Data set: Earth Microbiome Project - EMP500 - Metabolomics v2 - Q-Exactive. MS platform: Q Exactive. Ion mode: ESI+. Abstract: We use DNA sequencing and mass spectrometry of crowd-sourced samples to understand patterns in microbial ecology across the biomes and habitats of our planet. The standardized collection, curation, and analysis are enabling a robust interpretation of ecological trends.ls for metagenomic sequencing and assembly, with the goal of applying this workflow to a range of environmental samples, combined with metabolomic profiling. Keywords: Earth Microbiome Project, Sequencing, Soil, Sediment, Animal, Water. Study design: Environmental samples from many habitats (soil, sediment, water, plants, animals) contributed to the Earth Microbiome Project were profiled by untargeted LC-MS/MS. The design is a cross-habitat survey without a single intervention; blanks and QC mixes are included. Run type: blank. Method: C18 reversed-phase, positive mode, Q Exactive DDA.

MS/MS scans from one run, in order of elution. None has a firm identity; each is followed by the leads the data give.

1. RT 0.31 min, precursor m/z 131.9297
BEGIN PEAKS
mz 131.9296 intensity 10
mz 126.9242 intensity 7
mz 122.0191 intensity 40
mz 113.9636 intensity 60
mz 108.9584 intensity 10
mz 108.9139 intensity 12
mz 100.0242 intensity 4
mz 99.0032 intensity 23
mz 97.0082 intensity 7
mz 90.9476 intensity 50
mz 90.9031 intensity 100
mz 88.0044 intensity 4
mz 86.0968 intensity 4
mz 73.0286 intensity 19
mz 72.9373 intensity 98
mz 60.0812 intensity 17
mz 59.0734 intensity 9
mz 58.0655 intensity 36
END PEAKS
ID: Reads as inorganic or metal-containing ion.

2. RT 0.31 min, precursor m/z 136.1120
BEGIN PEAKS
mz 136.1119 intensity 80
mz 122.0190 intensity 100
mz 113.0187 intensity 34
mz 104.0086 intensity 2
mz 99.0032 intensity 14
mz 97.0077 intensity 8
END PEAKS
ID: Tentative composition C9H14N+. Some main peaks are unassigned, so the spectrum may be mixed.

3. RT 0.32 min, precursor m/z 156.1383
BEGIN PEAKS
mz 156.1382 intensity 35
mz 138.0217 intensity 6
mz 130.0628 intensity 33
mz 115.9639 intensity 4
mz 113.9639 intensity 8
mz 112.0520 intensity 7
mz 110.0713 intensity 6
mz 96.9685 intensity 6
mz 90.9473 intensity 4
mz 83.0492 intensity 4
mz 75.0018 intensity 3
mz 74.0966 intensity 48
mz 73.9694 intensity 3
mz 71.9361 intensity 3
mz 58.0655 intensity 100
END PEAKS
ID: [M+H]+ of C9H17NO; best candidate, uncertain: Triacetonamine, CC1(C)CC(=O)CC(C)(C)N1. Class: Piperidines.
Structure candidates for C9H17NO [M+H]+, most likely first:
  Triacetonamine, CC1(C)CC(=O)CC(C)(C)N1: 0.56
  something else: 0.44
Peak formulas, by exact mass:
  156.1382: precursor
  83.0492: C5H7O+
  74.0966: C4H12N+
  58.0655: C3H8N+

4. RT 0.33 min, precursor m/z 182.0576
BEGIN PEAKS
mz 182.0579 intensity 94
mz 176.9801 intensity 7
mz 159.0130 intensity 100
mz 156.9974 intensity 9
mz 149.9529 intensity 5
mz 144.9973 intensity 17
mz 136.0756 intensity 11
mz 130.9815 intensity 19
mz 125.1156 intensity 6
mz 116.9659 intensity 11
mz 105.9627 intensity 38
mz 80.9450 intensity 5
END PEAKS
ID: Ion formula C10H9NNaO+; adduct and structure open. Another ion of the same compound would help confirm this. Some main peaks are unassigned, so the spectrum may be mixed.

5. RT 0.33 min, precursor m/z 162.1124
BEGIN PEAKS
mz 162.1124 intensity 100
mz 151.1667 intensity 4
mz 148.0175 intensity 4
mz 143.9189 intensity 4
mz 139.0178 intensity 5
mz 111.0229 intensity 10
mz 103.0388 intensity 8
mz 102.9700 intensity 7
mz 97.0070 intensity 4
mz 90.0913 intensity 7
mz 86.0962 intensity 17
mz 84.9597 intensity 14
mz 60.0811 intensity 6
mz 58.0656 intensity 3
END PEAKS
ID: Ion formula C7H16NO3+; adduct and structure open. This scan alone may not settle the call.

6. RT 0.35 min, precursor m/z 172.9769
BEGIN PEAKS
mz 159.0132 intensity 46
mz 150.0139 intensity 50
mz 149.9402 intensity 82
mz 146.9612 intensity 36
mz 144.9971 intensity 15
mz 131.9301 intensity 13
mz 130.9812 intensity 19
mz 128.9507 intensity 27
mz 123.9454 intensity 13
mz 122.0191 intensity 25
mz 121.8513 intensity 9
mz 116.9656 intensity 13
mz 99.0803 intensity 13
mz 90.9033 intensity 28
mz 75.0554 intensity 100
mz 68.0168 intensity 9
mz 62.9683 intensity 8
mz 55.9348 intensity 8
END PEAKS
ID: Reads as inorganic or metal-containing ion. This scan alone may not settle the call.

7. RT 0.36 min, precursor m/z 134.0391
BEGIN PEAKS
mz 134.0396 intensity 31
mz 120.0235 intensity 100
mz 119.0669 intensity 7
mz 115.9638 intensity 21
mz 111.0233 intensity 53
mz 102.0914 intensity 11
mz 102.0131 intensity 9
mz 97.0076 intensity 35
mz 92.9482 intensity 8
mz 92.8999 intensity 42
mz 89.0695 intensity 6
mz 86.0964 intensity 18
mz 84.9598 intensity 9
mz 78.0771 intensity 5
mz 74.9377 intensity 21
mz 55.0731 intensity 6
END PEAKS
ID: Unknown.

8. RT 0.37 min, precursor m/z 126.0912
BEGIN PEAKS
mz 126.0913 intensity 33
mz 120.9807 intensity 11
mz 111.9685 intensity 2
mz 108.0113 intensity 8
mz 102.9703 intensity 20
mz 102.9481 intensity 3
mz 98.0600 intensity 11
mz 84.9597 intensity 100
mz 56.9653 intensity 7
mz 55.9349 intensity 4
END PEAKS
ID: Ion formula C7H12NO+; adduct and structure open. This scan alone may not settle the call. Some main peaks are unassigned, so the spectrum may be mixed.

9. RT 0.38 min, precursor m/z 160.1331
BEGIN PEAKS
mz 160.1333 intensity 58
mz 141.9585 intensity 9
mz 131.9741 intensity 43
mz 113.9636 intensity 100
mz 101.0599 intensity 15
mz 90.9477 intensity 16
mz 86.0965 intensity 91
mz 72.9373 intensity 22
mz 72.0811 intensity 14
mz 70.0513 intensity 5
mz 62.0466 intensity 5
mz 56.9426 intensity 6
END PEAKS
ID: Ion formula C8H18NO2+; adduct and structure open. Some main peaks are unassigned, so the spectrum may be mixed.

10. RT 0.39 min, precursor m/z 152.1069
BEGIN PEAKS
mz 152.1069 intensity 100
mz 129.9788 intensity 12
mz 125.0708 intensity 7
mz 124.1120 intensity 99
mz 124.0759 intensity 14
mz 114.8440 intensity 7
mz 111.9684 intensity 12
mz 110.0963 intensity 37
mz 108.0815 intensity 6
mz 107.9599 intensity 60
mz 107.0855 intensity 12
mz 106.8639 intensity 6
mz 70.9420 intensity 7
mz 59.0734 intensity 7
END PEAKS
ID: Tentative composition C9H14NO+.
Peak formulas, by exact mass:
  152.1069: precursor
  124.1120: C8H14N+
  124.0759: C7H10NO+
  110.0963: C7H12N+
  108.0815: C7H10N+
  107.0855: C8H11+

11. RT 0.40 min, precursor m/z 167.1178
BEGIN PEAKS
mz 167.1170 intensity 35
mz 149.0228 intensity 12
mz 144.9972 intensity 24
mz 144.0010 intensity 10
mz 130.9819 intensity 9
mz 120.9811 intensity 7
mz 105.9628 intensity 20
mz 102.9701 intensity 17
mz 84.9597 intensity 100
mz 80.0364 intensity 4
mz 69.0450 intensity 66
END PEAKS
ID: Ion formula C9H15N2O+; adduct and structure open. This scan alone may not settle the call. Some main peaks are unassigned, so the spectrum may be mixed.

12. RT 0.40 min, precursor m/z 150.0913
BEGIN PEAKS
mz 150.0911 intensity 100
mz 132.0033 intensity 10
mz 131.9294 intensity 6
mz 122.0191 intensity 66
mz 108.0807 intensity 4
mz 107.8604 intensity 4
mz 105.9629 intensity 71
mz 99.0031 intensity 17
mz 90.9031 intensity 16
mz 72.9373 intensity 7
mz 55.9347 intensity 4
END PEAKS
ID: Tentative composition C9H12NO+.

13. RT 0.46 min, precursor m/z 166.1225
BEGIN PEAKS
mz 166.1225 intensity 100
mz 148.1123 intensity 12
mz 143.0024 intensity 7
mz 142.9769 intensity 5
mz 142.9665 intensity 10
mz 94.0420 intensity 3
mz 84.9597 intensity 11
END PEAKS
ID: Ion formula C10H16NO+; adduct and structure open.

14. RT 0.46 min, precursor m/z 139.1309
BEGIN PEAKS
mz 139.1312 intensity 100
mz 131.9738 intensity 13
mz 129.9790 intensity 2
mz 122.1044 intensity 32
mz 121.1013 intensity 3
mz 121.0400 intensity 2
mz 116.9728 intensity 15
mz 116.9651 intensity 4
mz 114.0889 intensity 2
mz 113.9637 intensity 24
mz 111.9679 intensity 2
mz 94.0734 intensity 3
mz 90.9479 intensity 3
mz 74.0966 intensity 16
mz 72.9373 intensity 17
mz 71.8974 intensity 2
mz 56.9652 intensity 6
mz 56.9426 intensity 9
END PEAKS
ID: Tentative composition C9H16N+. What was isolated is the M+1 isotope of that ion.

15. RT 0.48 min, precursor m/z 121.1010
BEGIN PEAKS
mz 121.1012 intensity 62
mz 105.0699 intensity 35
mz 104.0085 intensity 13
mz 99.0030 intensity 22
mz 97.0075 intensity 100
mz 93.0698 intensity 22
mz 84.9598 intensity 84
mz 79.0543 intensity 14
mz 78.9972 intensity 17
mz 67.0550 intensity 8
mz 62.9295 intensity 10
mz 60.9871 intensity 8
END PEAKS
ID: Tentative composition C9H13+. Some main peaks are unassigned, so the spectrum may be mixed.
